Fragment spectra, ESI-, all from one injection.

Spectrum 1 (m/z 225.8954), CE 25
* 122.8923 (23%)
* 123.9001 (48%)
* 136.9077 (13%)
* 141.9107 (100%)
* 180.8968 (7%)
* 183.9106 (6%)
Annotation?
Likely inorganic or metal-containing ion. Observed at 18.0 min.

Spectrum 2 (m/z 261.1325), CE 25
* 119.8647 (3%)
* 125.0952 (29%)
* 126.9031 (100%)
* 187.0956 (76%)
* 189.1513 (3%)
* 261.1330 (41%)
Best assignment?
Tentative composition C12H21O6-. A better scan would help confirm this. Observed at 18.0 min.

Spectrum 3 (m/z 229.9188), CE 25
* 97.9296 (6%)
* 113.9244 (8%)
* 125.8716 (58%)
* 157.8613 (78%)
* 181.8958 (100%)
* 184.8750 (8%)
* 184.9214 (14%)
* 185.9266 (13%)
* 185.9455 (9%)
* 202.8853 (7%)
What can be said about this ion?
Likely inorganic or metal-containing ion. The spectrum may be mixed. Observed at 18.0 min.

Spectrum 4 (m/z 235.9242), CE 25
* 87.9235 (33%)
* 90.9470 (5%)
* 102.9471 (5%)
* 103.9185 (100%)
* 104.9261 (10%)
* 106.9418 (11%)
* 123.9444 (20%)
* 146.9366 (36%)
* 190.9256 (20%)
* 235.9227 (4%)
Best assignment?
Likely inorganic or metal-containing ion. Observed at 18.0 min.

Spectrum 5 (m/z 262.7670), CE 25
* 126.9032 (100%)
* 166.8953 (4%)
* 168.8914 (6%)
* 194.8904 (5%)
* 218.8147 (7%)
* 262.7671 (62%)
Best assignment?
Likely inorganic or metal-containing ion. Observed at 18.0 min.

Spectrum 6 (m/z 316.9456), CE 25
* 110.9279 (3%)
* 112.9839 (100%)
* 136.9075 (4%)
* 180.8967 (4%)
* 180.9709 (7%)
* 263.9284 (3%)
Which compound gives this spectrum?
Likely inorganic or metal-containing ion. The spectrum may be mixed. Observed at 18.0 min.

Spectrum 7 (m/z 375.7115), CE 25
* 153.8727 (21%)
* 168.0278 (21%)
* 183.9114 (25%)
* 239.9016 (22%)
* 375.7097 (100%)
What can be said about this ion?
Likely inorganic or metal-containing ion. Observed at 18.0 min.

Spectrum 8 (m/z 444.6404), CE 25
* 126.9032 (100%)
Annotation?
Likely inorganic or metal-containing ion. Observed at 18.0 min.

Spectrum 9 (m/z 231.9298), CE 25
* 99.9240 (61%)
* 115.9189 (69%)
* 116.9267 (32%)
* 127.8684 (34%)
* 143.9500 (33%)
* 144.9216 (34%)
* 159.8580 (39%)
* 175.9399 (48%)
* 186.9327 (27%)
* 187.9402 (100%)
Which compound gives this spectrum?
Likely inorganic or metal-containing ion. Observed at 18.0 min.

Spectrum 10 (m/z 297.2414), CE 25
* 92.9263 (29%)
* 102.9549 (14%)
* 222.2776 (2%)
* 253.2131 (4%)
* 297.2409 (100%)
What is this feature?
The ion is C18H33O3-. A better scan would help confirm this. Observed at 18.0 min.

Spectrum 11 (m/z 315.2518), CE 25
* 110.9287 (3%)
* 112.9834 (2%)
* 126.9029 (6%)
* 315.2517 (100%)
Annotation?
Tentative composition C18H35O4-. A better scan would help confirm this. Observed at 18.0 min.

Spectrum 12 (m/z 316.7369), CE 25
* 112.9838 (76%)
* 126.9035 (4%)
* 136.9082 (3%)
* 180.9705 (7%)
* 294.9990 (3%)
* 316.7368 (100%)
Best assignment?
Likely inorganic or metal-containing ion. A better scan would help confirm this. The spectrum may be mixed. Observed at 18.0 min.

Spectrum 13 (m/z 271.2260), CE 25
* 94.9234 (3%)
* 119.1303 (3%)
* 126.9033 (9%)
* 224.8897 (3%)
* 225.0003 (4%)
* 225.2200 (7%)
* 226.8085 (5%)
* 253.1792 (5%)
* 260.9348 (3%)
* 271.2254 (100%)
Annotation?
Tentative composition C16H31O3-. A better scan would help confirm this. Observed at 18.0 min.

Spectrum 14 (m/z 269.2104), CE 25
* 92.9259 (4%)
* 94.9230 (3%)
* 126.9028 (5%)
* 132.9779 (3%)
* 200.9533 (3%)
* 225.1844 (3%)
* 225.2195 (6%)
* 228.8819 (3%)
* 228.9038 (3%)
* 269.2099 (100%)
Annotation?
The ion is C16H29O3-. A better scan would help confirm this. Observed at 18.0 min.

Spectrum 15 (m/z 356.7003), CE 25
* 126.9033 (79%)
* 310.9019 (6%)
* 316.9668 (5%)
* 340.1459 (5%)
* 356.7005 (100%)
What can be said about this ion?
Likely inorganic or metal-containing ion. Observed at 18.1 min.

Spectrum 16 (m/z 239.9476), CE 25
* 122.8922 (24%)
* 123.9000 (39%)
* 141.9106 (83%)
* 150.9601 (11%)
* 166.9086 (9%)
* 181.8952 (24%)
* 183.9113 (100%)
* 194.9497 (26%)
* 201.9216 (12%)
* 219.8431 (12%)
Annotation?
Likely inorganic or metal-containing ion. Observed at 18.1 min.

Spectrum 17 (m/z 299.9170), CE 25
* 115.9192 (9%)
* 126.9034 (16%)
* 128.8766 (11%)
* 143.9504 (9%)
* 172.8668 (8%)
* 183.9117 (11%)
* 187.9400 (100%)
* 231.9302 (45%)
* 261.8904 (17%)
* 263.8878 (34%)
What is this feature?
Likely inorganic or metal-containing ion. Observed at 18.1 min.

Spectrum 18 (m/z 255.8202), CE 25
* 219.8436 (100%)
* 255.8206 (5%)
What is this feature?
Likely inorganic or metal-containing ion. Observed at 18.1 min.

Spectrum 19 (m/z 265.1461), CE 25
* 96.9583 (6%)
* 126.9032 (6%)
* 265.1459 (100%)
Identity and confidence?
Tentative composition C12H25O4S-. Observed at 18.1 min.

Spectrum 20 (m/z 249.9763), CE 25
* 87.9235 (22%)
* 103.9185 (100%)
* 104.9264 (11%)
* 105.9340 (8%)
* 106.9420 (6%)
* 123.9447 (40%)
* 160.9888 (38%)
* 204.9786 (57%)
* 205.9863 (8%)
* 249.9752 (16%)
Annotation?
Likely inorganic or metal-containing ion. Observed at 18.1 min.

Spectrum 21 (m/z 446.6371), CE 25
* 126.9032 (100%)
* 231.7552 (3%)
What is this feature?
Likely inorganic or metal-containing ion. Observed at 18.1 min.

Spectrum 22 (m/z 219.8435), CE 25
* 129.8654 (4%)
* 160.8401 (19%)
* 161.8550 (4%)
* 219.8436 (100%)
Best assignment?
Likely inorganic or metal-containing ion. A better scan would help confirm this. Observed at 18.1 min.

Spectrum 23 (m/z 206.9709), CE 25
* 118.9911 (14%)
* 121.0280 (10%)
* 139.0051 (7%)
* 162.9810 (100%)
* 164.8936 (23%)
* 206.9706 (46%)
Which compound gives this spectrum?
Likely inorganic or metal-containing ion. A better scan would help confirm this. Observed at 18.1 min.

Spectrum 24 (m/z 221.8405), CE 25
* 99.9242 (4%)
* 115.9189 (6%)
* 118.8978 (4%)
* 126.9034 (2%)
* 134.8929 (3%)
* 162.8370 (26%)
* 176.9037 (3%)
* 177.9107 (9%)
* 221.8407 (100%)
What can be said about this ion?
Likely inorganic or metal-containing ion. Observed at 18.1 min.

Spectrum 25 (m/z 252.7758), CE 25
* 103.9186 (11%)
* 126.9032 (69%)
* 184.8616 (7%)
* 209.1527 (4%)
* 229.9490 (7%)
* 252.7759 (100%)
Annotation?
Likely inorganic or metal-containing ion. Observed at 18.1 min.

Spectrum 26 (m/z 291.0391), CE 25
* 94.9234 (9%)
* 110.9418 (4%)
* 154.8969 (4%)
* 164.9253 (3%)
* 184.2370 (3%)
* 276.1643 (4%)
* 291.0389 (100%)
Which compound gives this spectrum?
Likely inorganic or metal-containing ion. Observed at 18.1 min.

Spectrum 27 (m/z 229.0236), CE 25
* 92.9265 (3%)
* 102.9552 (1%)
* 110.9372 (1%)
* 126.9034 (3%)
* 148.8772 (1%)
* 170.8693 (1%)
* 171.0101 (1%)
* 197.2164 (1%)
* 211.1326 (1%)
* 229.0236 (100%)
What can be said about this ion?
Likely inorganic or metal-containing ion. Observed at 18.1 min.

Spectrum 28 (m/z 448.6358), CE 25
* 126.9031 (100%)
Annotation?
Likely inorganic or metal-containing ion. Observed at 18.1 min.

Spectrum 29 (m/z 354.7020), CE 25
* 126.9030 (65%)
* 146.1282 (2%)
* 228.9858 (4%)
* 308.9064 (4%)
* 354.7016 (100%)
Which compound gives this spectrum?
Likely inorganic or metal-containing ion. A better scan would help confirm this. Observed at 18.1 min.

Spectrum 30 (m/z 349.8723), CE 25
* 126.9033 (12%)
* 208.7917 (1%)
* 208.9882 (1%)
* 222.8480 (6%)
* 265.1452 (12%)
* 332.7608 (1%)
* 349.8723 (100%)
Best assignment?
Likely inorganic or metal-containing ion. Observed at 18.1 min.

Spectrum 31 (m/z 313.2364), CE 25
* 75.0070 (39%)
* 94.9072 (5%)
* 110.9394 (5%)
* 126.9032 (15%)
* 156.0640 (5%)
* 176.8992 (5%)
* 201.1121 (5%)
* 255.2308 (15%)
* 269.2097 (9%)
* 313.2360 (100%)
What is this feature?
Tentative composition C18H33O4-. Observed at 18.1 min.

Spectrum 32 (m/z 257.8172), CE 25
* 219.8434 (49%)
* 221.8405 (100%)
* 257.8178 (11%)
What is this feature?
Likely inorganic or metal-containing ion. Observed at 18.1 min.

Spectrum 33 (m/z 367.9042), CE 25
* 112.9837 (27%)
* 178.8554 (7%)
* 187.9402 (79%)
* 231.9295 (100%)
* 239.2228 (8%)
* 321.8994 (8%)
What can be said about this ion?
Likely inorganic or metal-containing ion. Observed at 18.1 min.

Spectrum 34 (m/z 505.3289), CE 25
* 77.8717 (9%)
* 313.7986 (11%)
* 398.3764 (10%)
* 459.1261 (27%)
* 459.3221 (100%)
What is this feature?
Tentative composition C33H45O4-. Observed at 18.1 min.

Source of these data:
Sample origin: Mus musculus
MS platform: Thermo Q Exactive Plus Orbitrap
This injection: method: negative mode, reversed phase C18; time: 16 weeks; material: liver; treatment: high-fat diet; genotype: LBP overexpression knock-in (LBP KI/KI); chromatography: Reversed phase; ACQUITY UPLC CSH C18 (100 x 2.1mm,1.7um)
Title: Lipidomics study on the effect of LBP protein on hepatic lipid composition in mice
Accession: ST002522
